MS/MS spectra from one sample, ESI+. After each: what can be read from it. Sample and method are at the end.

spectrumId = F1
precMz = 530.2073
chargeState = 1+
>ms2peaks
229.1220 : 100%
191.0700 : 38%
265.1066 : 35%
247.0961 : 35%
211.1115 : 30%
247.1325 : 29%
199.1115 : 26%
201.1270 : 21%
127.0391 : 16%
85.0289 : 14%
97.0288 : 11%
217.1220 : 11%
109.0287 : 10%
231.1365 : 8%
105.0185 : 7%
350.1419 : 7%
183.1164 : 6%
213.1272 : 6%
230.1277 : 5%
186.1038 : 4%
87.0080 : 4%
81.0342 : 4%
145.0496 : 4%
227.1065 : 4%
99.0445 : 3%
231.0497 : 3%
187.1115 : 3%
By mass alone: 127.0391 C6H7O3+, 109.0287 C6H5O2+, 105.0185 C3H5O4+, 97.0288 C5H5O2+, 85.0289 C4H5O2+. Retention 3.0 min.

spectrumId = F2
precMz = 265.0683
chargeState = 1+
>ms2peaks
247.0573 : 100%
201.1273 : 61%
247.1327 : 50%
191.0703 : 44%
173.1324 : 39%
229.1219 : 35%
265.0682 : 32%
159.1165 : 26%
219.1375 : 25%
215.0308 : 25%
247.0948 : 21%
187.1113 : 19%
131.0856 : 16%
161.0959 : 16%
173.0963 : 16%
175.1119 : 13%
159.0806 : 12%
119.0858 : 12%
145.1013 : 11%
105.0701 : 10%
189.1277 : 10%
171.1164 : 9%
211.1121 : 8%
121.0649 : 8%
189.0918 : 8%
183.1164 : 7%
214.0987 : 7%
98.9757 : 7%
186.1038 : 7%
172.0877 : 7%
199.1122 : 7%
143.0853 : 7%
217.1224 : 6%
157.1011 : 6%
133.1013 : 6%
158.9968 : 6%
Composition C11H14NaO6+; not identified further. A better scan would help confirm this. Much of the strong signal is not assigned to this ion. Retention 3.1 min.

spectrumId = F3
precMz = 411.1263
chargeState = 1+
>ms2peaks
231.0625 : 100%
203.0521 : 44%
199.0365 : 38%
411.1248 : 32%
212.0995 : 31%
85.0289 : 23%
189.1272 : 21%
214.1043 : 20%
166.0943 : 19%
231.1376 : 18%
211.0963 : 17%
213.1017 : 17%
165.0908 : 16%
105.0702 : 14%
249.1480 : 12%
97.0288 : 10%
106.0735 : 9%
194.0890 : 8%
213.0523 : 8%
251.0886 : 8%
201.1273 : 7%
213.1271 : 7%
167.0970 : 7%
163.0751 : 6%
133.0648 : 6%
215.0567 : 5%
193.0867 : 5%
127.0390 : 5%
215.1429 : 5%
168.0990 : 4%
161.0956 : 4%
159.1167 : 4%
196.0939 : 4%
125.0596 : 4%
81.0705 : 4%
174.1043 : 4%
Ion C17H24NaO10+, likely [M+Na]+ of C17H24O10; structure open. Class: Prenol lipids. A better scan would help confirm this. Retention 3.2 min.
Ranked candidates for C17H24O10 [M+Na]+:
- Geniposide, COC(=O)C1=COC(OC2OC(CO)C(O)C(O)C2O)C2C(CO)=CCC12: 0.28
- 7,8-Dehydropenstemonoside, COC(=O)C1=COC(OC2OC(CO)C(O)C(O)C2O)C2C(C)=CC(O)C12: 0.05
- none of these: 0.67
Fragment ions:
- 411.1248 = C17H24NaO10+ (precursor)
- 251.0886 = C11H16NaO5+
- 249.1480 = C15H21O3+
- 231.1376 = C15H19O2+
- 231.0625 = C11H12NaO4+
- 215.1429 = C15H19O+
- 213.1271 = C15H17O+
- 213.0523 = C11H10NaO3+
- 211.0963 = C11H15O4+
- 203.0521 = C6H12NaO6+
- 201.1273 = C14H17O+
- 199.0365 = C10H8NaO3+
- 193.0867 = C11H13O3+
- 189.1272 = C13H17O+
- 165.0908 = C10H13O2+
- 163.0751 = C10H11O2+
- 161.0956 = C11H13O+
- 159.1167 = C12H15+
- 133.0648 = C9H9O+
- 127.0390 = C6H7O3+
- 125.0596 = C7H9O2+
- 105.0702 = C8H9+
- 97.0288 = C5H5O2+
- 85.0289 = C4H5O2+
- 81.0705 = C6H9+

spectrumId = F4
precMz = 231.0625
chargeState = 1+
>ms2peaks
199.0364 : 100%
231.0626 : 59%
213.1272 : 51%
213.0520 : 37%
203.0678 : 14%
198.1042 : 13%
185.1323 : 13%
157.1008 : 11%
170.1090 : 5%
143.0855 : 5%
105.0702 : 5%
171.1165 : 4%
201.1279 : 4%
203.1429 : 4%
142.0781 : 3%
Ion C11H12NaO4+, likely [M+Na]+ of C11H12O4; structure open. A better scan would help confirm this. Retention 3.3 min.
Fragment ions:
- 231.0626 = C11H12NaO4+ (precursor)
- 213.0520 = C11H10NaO3+ (loss of H2O)
- 203.0678 = C10H12NaO3+ (loss of CO)
- 199.0364 = C10H8NaO3+ (loss of CH4O)
- 105.0702 = C8H9+

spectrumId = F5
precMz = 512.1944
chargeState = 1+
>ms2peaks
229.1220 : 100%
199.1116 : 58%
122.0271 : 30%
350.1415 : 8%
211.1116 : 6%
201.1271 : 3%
Best ion formula, uncertain: C24H34NO9S+. Retention 3.3 min.
Fragment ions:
- 350.1415 = C18H24NO4S+
- 229.1220 = C15H17O2+
- 211.1116 = C15H15O+
- 199.1116 = C14H15O+
- 122.0271 = C3H8NO2S+

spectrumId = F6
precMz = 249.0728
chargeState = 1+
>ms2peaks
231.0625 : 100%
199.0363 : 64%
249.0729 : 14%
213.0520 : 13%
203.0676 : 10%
Tentatively Genipin, COC(=O)C1=COC(O)C2C(CO)=CCC12 (C11H14O5, [M+Na]+). Class: Prenol lipids. Retention 3.3 min.
Ranked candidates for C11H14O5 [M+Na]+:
- Genipin, COC(=O)C1=COC(O)C2C(CO)=CCC12: 0.58
- COC(=O)C1=C2CCC(C)=C2C(O)OC1O: 0.07
- none of these: 0.35
Fragment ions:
- 249.0729 = C11H14NaO5+ (precursor)
- 231.0625 = C11H12NaO4+ (loss of H2O)
- 203.0676 = C10H12NaO3+ (loss of CH2O2)

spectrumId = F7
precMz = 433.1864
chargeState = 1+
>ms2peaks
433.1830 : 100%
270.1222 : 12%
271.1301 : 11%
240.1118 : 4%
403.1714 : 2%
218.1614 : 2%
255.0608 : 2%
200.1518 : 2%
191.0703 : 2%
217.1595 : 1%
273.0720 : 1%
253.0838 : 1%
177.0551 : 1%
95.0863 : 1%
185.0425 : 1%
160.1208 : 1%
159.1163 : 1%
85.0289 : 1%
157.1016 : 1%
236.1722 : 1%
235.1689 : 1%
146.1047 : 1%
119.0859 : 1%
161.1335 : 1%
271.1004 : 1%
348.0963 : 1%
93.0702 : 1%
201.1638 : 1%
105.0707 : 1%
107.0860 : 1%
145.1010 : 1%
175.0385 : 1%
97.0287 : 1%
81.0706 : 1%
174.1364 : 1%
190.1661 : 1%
By mass alone: 157.1016 C12H13+, 119.0859 C9H11+, 93.0702 C7H9+, 85.0289 C4H5O2+. Retention 3.3 min.

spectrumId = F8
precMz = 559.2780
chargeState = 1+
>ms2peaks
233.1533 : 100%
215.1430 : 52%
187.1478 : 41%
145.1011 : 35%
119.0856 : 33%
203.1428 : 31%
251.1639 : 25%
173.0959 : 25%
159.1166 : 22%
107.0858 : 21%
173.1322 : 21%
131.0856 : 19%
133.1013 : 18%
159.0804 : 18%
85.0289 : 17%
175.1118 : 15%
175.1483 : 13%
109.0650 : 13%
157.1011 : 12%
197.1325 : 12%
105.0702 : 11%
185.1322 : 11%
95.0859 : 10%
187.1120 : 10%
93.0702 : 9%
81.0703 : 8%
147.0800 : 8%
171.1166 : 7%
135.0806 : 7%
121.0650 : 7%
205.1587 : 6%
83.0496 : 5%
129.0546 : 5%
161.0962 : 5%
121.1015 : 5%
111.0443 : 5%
By mass alone: 173.1322 C13H17+, 171.1166 C13H15+, 159.1166 C12H15+, 157.1011 C12H13+, 147.0800 C10H11O+, 145.1011 C11H13+, 135.0806 C9H11O+, 133.1013 C10H13+, 131.0856 C10H11+, 129.0546 C6H9O3+, 121.1015 C9H13+, 121.0650 C8H9O+, 119.0856 C9H11+, 109.0650 C7H9O+, 107.0858 C8H11+, 105.0702 C8H9+, 95.0859 C7H11+, 93.0702 C7H9+, 85.0289 C4H5O2+, 83.0496 C5H7O+, 81.0703 C6H9+. Retention 3.3 min.

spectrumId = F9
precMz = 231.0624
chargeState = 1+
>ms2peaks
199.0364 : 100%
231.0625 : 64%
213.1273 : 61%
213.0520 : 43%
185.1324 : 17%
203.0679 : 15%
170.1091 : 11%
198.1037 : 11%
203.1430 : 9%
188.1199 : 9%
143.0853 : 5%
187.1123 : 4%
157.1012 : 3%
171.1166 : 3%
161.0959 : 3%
Ion C11H12NaO4+, likely [M+Na]+ of C11H12O4; structure open. Retention 3.4 min.
Fragment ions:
- 231.0625 = C11H12NaO4+ (precursor)
- 213.0520 = C11H10NaO3+ (loss of H2O)
- 203.0679 = C10H12NaO3+ (loss of CO)
- 199.0364 = C10H8NaO3+ (loss of CH4O)

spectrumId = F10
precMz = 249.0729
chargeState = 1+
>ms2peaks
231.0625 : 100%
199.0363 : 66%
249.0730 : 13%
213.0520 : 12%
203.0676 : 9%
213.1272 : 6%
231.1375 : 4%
Tentatively Genipin, COC(=O)C1=COC(O)C2C(CO)=CCC12 (C11H14O5, [M+Na]+). Class: Prenol lipids. Retention 3.4 min.
Ranked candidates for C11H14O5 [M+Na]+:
- Genipin, COC(=O)C1=COC(O)C2C(CO)=CCC12: 0.58
- COC(=O)C1=C2CCC(C)=C2C(O)OC1O: 0.07
- none of these: 0.35
Fragment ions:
- 249.0730 = C11H14NaO5+ (precursor)
- 231.0625 = C11H12NaO4+ (loss of H2O)
- 203.0676 = C10H12NaO3+ (loss of CH2O2)

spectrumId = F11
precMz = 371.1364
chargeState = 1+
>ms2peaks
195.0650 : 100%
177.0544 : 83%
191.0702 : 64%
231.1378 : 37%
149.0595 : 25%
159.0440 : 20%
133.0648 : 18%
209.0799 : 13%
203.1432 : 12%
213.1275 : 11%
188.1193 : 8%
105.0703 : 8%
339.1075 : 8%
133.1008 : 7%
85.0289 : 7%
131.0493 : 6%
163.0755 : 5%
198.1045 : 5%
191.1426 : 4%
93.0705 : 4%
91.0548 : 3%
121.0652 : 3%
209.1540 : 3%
Tentative formulas, best first: C16H24N2O6P+ 0.52. Top candidate: [M+H]+ of C16H23N2O6P. Under C16H24N2O6P+: fragment formulas: 231.1378 C15H19O2+, 213.1275 C15H17O+, 203.1432 C14H19O+, 191.1426 C13H19O+, 191.0702 C11H11O3+, 177.0544 C10H9O3+, 163.0755 C10H11O2+, 159.0440 C10H7O2+, 149.0595 C9H9O2+, 133.1008 C10H13+, 133.0648 C9H9O+, 131.0493 C9H7O+, 105.0703 C8H9+, 85.0289 C4H5O2+. Retention 3.4 min.

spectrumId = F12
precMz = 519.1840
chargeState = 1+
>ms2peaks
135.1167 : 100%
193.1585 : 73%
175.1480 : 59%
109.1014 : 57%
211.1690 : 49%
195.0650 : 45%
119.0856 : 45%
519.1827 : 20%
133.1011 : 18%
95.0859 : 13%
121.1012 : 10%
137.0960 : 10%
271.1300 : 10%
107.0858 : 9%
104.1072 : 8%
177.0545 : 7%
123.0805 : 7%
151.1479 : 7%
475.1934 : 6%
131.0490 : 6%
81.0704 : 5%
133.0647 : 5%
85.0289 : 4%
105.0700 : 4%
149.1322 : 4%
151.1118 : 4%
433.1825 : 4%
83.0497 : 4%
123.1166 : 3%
Ion C24H32NaO11+, likely [M+Na]+ of C24H32O11; structure open. A better scan would help confirm this. Retention 3.4 min.
Fragment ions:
- 519.1827 = C24H32NaO11+ (precursor)
- 475.1934 = C23H32NaO9+ (loss of CO2)
- 271.1300 = C15H20NaO3+
- 211.1690 = C13H23O2+
- 195.0650 = C10H11O4+
- 193.1585 = C13H21O+
- 177.0545 = C10H9O3+
- 175.1480 = C13H19+
- 151.1479 = C11H19+
- 151.1118 = C10H15O+
- 149.1322 = C11H17+
- 137.0960 = C9H13O+
- 135.1167 = C10H15+
- 133.1011 = C10H13+
- 133.0647 = C9H9O+
- 131.0490 = C9H7O+
- 123.0805 = C8H11O+
- 121.1012 = C9H13+
- 119.0856 = C9H11+
- 109.1014 = C8H13+
- 107.0858 = C8H11+
- 105.0700 = C8H9+
- 95.0859 = C7H11+
- 85.0289 = C4H5O2+
- 81.0704 = C6H9+

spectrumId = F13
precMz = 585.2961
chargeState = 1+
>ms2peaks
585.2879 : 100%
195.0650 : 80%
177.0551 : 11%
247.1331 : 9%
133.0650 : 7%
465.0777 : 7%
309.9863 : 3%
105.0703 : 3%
Tentative formulas, best first: C35H41N2O6+ 0.14. Retention 3.5 min.

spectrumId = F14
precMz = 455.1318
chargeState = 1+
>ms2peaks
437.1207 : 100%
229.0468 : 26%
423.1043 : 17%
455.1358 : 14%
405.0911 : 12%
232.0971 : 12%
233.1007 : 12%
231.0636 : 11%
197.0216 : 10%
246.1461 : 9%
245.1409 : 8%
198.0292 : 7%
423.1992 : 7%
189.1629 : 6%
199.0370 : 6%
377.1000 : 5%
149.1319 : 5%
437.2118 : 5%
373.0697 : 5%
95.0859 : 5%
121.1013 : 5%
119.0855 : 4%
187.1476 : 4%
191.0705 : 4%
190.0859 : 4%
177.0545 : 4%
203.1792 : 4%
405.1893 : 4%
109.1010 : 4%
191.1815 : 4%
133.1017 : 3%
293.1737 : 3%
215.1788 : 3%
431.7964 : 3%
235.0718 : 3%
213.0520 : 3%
Best ion formula, uncertain: C22H24NaO9+. A better scan would help confirm this. Retention 3.5 min.
Fragment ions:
- 455.1358 = C22H24NaO9+ (precursor)
- 437.1207 = C22H22NaO8+ (loss of H2O)
- 423.1043 = C21H20NaO8+ (loss of CH4O)
- 377.1000 = C20H18NaO6+ (loss of C2H6O3)
- 231.0636 = C11H12NaO4+
- 229.0468 = C11H10NaO4+
- 199.0370 = C10H8NaO3+
- 197.0216 = C10H6NaO3+
- 191.0705 = C11H11O3+
- 189.1629 = C14H21+
- 187.1476 = C14H19+
- 149.1319 = C11H17+
- 121.1013 = C9H13+
- 119.0855 = C9H11+
- 95.0859 = C7H11+

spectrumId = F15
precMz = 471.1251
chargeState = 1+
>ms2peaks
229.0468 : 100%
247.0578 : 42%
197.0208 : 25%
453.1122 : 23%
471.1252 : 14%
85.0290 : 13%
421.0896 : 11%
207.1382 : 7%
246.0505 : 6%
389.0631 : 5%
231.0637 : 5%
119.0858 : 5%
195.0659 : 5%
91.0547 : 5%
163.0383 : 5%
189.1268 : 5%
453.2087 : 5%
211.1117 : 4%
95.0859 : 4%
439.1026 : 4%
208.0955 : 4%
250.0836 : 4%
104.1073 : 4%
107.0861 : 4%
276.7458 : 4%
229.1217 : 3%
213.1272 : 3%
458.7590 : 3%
Ion C22H24NaO10+, likely [M+Na]+ of C22H24O10; structure open. A better scan would help confirm this. Retention 3.5 min.
Fragment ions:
- 471.1252 = C22H24NaO10+ (precursor)
- 247.0578 = C11H12NaO5+
- 231.0637 = C11H12NaO4+
- 229.0468 = C11H10NaO4+
- 211.1117 = C15H15O+
- 207.1382 = C13H19O2+
- 197.0208 = C10H6NaO3+
- 195.0659 = C10H11O4+
- 189.1268 = C13H17O+
- 163.0383 = C9H7O3+
- 119.0858 = C9H11+
- 95.0859 = C7H11+
- 91.0547 = C7H7+
- 85.0290 = C4H5O2+

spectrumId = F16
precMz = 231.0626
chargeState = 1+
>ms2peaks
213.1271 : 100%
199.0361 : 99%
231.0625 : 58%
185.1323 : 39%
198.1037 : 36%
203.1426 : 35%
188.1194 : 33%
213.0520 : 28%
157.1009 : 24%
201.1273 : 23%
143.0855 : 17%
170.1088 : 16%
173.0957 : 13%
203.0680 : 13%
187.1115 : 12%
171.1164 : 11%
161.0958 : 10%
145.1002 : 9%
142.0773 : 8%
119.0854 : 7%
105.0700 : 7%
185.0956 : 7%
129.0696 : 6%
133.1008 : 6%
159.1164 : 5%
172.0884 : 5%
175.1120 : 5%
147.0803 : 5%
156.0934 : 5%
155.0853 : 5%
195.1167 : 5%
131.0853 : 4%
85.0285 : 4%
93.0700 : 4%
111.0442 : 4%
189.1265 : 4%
Ion C11H12NaO4+, likely [M+Na]+ of C11H12O4; structure open. Much of the strong signal is not assigned to this ion. Retention 3.6 min.

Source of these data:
Organism or sample type: Stachytarpheta cayennensis
Acquired on: Q Exactive
Material: plant
Latitude and longitude as deposited: 21.59 N, 157.96 W
Method: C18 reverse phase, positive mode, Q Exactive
Extract: methanol-water (4:1)
Dataset: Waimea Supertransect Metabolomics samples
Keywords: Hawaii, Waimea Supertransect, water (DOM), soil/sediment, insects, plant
